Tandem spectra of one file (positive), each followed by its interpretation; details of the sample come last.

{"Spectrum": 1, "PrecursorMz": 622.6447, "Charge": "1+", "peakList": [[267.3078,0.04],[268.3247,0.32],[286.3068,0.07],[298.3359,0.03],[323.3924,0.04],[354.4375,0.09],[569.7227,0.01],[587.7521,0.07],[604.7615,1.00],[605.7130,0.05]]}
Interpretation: Composition C41H84NO2+; not identified further. This scan alone may not settle the call. Some main peaks are unassigned, so the spectrum may be mixed. Retention time: 3984 s.

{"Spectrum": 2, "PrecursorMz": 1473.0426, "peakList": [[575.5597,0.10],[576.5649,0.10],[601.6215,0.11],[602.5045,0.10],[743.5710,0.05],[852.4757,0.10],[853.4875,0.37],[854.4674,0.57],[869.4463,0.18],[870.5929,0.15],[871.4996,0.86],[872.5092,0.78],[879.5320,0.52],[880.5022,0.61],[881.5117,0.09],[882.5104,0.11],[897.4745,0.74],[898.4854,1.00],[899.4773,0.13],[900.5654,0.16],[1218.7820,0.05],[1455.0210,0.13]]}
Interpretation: Tentative composition C81H152NO17P2+. Some main peaks are unassigned, so the spectrum may be mixed. Retention time: 3985 s.

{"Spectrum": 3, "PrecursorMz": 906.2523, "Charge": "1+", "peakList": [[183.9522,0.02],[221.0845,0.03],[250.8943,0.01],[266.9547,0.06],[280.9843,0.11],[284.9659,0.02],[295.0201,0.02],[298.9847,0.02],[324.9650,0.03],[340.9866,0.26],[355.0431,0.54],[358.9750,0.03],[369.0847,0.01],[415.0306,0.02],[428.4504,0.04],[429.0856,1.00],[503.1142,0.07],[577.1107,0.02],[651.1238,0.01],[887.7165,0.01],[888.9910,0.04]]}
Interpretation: Likely siloxane background ion. This scan alone may not settle the call. Estimated probability 0.93. Retention time: 3987 s.

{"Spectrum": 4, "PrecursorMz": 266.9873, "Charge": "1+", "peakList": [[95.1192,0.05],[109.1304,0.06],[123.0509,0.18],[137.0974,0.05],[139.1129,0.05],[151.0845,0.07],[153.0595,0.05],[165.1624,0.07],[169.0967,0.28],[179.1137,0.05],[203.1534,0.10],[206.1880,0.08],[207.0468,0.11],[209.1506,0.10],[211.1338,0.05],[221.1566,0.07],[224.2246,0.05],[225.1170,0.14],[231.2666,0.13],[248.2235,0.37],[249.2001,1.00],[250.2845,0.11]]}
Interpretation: Likely inorganic or metal-containing ion. This scan alone may not settle the call. Estimated probability 0.78. Retention time: 3993 s.

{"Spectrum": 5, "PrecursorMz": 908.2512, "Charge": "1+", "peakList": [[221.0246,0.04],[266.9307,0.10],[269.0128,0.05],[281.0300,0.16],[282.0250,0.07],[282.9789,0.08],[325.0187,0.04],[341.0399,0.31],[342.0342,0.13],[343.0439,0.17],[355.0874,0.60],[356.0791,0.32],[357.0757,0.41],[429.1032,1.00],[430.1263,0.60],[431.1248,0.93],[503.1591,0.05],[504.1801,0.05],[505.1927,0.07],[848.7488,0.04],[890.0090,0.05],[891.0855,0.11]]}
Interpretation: Likely siloxane background ion. This scan alone may not settle the call. Estimated probability 0.93. Retention time: 3995 s.

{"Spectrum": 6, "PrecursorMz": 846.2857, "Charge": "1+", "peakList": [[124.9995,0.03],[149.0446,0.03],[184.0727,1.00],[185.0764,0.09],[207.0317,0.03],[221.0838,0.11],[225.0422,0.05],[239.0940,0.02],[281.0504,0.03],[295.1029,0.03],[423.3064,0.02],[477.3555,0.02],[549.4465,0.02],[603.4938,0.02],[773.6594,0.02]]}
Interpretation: Likely siloxane background ion. This scan alone may not settle the call. Estimated probability 0.93. Retention time: 3995 s.

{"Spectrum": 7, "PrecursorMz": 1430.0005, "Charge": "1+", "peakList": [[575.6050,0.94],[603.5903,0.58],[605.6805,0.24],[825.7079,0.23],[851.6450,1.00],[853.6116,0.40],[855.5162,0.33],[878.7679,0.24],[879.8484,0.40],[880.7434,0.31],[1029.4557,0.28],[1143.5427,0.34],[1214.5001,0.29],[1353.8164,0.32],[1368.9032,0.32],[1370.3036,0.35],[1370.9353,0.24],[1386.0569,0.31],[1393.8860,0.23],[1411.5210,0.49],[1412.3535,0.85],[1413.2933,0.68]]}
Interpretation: Tentative composition C79H147O17P2+. This ion alone may not settle the call. Some main peaks are unassigned, so the spectrum may be mixed. Retention time: 3997 s.

{"Spectrum": 8, "PrecursorMz": 1451.9816, "Charge": "1+", "peakList": [[95.0849,0.05,"C7H11+"],[97.1006,0.02],[109.1006,0.03],[121.1006,0.03],[135.1163,0.04],[149.1320,0.02],[176.9916,0.04],[195.0021,0.03],[256.9577,0.12,"C3H8NaO8P2+"],[265.2516,0.07,"C18H33O+"],[266.2550,0.02],[274.9680,1.00,"C3H10NaO9P2+"],[275.9712,0.05],[575.5010,0.26],[576.5044,0.25],[577.5131,0.05],[578.5196,0.03],[601.5174,0.03],[602.5195,0.03],[603.5319,0.26],[604.5353,0.25],[605.5376,0.02]]}
Interpretation: Likely formula C79H146O17P2 ([M+Na]+, ion C79H146NaO17P2+). Likely class: Glycerophospholipids. This scan alone may not settle the call. Estimated probability 0.73. Retention time: 4000 s.

{"Spectrum": 9, "PrecursorMz": 282.2768, "Charge": "1+", "peakList": [[95.0849,0.12,"C7H11+"],[97.1006,0.19,"C7H13+"],[100.0751,0.09,"C5H10NO+"],[109.1007,0.10,"C8H13+"],[111.0800,0.07,"C7H11O+"],[111.1163,0.13,"C8H15+"],[114.0908,0.14,"C6H12NO+"],[121.1007,0.10,"C9H13+"],[123.1164,0.07,"C9H15+"],[125.0956,0.07,"C8H13O+"],[128.1066,0.12,"C7H14NO+"],[135.1163,0.16,"C10H15+"],[139.1114,0.06,"C9H15O+"],[142.1221,0.09,"C8H16NO+"],[149.1320,0.14,"C11H17+"],[156.1378,0.06,"C9H18NO+"],[163.1477,0.09],[177.1632,0.07],[191.1790,0.06],[247.2411,0.42,"C18H31+ (loss of H2O + NH3)"],[265.2518,0.33,"C18H33O+ (loss of NH3)"],[282.2780,1.00,"precursor"]]}
Interpretation: A weak lead: FA 18:1 amide, C18H35NO, [M+H]+. Estimated probability 0.61. Retention time: 4003 s.

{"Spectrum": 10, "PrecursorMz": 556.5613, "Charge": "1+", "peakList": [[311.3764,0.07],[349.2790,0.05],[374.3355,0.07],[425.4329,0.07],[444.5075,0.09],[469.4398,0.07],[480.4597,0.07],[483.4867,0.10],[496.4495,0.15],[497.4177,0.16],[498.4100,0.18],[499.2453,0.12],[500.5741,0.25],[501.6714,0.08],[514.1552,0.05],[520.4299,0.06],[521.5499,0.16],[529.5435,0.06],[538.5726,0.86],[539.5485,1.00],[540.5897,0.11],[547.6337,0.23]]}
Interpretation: Tentative composition C35H74NO3+. This scan alone may not settle the call. Retention time: 4007 s.

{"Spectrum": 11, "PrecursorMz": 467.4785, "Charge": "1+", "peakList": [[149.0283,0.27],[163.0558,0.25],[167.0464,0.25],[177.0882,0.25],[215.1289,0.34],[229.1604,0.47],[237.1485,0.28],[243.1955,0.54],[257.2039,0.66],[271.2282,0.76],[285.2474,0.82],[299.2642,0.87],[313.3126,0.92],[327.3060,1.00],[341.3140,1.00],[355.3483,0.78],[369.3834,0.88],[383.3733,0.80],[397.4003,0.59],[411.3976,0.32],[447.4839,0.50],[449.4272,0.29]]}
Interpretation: Tentative composition C31H63O2+. This scan alone may not settle the call. Some main peaks are unassigned, so the spectrum may be mixed. Retention time: 4009 s.

{"Spectrum": 12, "PrecursorMz": 412.4478, "Charge": "1+", "peakList": [[268.3207,0.01],[282.3393,0.79],[283.3116,0.47],[284.3307,0.33,"C19H42N+"],[300.3246,1.00,"C19H42NO+"],[368.4337,0.07],[394.3518,0.01]]}
Interpretation: Tentative composition C27H58NO+. This scan alone may not settle the call. Estimated probability 0.69. Retention time: 4016 s.
Chance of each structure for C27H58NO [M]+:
  2-hydroxypropyl(trioctyl)azanium, CCCCCCCC[N+](CCCCCCCC)(CCCCCCCC)CC(C)O (0.11)
  other (0.89)

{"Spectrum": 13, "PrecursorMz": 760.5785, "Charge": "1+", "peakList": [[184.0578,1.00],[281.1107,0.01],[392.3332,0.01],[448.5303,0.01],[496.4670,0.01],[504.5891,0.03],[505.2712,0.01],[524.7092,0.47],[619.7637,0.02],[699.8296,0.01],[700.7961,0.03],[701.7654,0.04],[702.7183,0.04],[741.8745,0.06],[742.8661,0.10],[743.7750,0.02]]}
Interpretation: Tentative composition C42H83NO8P+. Retention time: 4021 s.

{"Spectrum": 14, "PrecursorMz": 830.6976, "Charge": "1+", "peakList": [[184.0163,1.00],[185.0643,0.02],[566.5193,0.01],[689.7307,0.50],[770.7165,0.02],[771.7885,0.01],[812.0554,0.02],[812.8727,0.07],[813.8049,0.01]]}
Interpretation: Tentative composition C48H97NO7P+. This scan alone may not settle the call. Retention time: 4022 s.

{"Spectrum": 15, "PrecursorMz": 636.6598, "Charge": "1+", "peakList": [[97.1006,0.02],[111.1163,0.02],[268.2989,1.00,"C18H38N+"],[269.3022,0.06],[286.3096,0.18,"C18H40NO+"],[296.3301,0.02],[368.3875,0.31,"C24H50NO+"],[369.3905,0.03],[618.6522,0.54,"C42H84NO+ (loss of H2O)"],[619.6556,0.08],[636.6629,0.02,"precursor"]]}
Interpretation: Tentatively N-[(2S,3R)-3-hydroxyoctadecan-2-yl]tetracosanamide, CCCCCCCCCCCCCCCCCCCCCCCC(=O)NC(C)C(O)CCCCCCCCCCCCCCC or a related isomer (C42H85NO2, [M+H]+). Estimated probability 0.53. Retention time: 4023 s.
Chance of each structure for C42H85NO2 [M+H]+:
  N-[(2S,3R)-3-hydroxyoctadecan-2-yl]tetracosanamide, CCCCCCCCCCCCCCCCCCCCCCCC(=O)NC(C)C(O)CCCCCCCCCCCCCCC (0.53)
  N-(1-hydroxyoctadecan-2-yl)tetracosanamide, CCCCCCCCCCCCCCCCCCCCCCCC(=O)NC(CO)CCCCCCCCCCCCCCCC (0.05)
  other (0.42)

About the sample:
Organism or sample type: Homo sapiens
Mass spectrometer: LTQ Orbitrap Velos
Method: lipidomics, positive mode
Material: Calu-3 2B4 cells
Time: 18 hours
Treatment: MERS-CoV expressing RFP infection
Dataset: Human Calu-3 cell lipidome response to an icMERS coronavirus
